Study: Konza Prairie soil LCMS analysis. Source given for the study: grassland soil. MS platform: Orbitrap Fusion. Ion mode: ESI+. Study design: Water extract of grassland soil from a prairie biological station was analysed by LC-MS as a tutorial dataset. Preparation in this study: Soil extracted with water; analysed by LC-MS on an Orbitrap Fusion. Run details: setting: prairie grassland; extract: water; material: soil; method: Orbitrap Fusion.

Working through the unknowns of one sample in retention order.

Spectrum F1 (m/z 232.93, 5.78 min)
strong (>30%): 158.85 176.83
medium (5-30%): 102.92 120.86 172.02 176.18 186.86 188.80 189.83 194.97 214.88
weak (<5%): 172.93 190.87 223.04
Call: Reads as inorganic or metal-containing ion.

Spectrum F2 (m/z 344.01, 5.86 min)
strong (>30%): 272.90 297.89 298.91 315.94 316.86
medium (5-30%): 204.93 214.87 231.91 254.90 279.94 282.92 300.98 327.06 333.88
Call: Reads as inorganic or metal-containing ion.

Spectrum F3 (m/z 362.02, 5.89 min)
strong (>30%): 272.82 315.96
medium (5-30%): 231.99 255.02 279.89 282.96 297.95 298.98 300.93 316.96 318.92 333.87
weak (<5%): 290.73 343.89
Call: Reads as inorganic or metal-containing ion.

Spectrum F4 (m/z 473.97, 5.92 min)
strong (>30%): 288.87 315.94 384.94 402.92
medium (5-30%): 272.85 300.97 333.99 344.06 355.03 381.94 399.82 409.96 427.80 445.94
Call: Reads as inorganic or metal-containing ion.

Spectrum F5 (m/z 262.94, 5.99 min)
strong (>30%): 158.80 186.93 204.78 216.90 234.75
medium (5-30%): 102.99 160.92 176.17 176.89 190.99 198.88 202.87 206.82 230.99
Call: Reads as inorganic or metal-containing ion.

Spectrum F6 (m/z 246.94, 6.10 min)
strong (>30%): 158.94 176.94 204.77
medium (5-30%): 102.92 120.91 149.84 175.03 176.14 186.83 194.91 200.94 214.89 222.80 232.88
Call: Reads as inorganic or metal-containing ion.

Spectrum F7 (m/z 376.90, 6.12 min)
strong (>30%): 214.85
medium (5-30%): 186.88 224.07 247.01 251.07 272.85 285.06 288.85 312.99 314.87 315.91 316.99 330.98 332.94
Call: Reads as inorganic or metal-containing ion.

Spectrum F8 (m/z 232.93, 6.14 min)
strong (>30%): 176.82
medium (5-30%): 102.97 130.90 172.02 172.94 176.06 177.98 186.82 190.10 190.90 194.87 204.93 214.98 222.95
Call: Reads as inorganic or metal-containing ion.
